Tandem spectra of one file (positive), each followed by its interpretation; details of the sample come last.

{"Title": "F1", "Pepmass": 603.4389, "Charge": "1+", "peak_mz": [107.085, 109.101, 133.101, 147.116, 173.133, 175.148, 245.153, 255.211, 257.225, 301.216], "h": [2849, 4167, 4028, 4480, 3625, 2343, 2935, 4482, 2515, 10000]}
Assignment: By mass alone: 173.133 C13H17+, 109.101 C8H13+, 107.085 C8H11+. Tentative formulas, best first: C33H64O7P+ (score 0.49, explains 100%); C40H59O4+ (score 0.34, explains 100%). RT 372 s.

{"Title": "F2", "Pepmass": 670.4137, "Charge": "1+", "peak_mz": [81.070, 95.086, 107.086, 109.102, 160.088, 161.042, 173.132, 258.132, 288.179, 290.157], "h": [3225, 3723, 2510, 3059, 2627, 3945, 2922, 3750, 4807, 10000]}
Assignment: By mass alone: 173.132 C13H17+, 109.102 C8H13+, 107.086 C8H11+, 95.086 C7H11+, 81.070 C6H9+. RT 366 s.

{"Title": "F3", "Pepmass": 284.2940, "Charge": "1+", "peak_mz": [55.055, 57.070, 69.070, 70.065, 73.029, 83.086, 84.081, 89.060, 239.149, 284.295], "h": [652, 623, 976, 925, 720, 785, 1141, 988, 737, 10000], "assignment": ["C4H7+", "C4H9+", "C5H9+", "C4H8N+", "", "C6H11+", "C5H10N+", "", "", "C18H38NO+ (precursor)"]}
Assignment: Composition C18H38NO+; not identified further. A better scan would help confirm this. Confidence 0.93. RT 368 s.

{"Title": "F4", "Pepmass": 232.1187, "Charge": "1+", "peak_mz": [83.060, 101.091, 107.060, 148.087, 149.071, 150.066, 174.127, 189.113, 192.780, 232.121], "h": [3882, 244, 1777, 2524, 451, 10000, 280, 389, 261, 3589], "assignment": ["C4H7N2+ loss of C7H7N3O", "", "C6H7N2+ loss of C5H7N3O", "C8H10N3+ loss of C3H4N2O", "C8H9N2O+ loss of C3H5N3", "C7H8N3O+ loss of C4H6N2", "", "", "", "C11H14N5O+ (precursor)"]}
Assignment: Tentative composition C11H14N5O+. This ion alone may not settle the call. Confidence 0.64. RT 367 s.

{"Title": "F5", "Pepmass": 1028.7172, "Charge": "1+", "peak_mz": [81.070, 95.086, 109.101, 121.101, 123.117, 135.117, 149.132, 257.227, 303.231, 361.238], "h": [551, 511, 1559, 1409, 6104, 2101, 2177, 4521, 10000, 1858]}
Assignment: By mass alone: 149.132 C11H17+, 135.117 C10H15+, 123.117 C9H15+, 109.101 C8H13+, 95.086 C7H11+, 81.070 C6H9+. RT 371 s.

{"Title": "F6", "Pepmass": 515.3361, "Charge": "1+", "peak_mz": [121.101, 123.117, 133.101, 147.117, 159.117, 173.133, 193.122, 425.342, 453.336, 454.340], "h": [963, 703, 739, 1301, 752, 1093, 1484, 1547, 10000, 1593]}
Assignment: Tentative formulas, best first: C31H47O6+ (score 0.82, explains 90%). If C31H47O6+: peaks explained: 453.336 C30H45O3+, 425.342 C29H45O2+, 193.122 C12H17O2+, 173.133 C13H17+, 123.117 C9H15+. RT 371 s.

{"Title": "F7", "Pepmass": 529.3521, "Charge": "1+", "peak_mz": [81.070, 95.086, 97.101, 109.101, 121.101, 135.117, 147.117, 207.138, 467.353, 468.356], "h": [2539, 2664, 1345, 2529, 5400, 1434, 4805, 2668, 10000, 1549], "assignment": ["C6H9+", "C7H11+", "C7H13+", "C8H13+", "", "C10H15+", "", "C13H19O2+", "C31H47O3+ loss of CH2O3", ""]}
Assignment: Ion C32H49O6+, likely [M+H]+ of C32H48O6; structure open. Confidence 0.73. RT 371 s.

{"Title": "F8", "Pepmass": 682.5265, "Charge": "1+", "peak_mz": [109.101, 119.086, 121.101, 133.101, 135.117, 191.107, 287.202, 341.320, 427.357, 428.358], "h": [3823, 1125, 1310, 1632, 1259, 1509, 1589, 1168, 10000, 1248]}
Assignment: By mass alone: 135.117 C10H15+, 119.086 C9H11+, 109.101 C8H13+. RT 372 s.

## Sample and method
Source given for the study: environmental samples
Acquired on: Q Exactive
Preparation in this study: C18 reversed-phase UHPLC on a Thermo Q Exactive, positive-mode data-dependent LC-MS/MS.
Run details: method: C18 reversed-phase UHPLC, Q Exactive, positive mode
Study: EMP 500 Metabolomics
Accession: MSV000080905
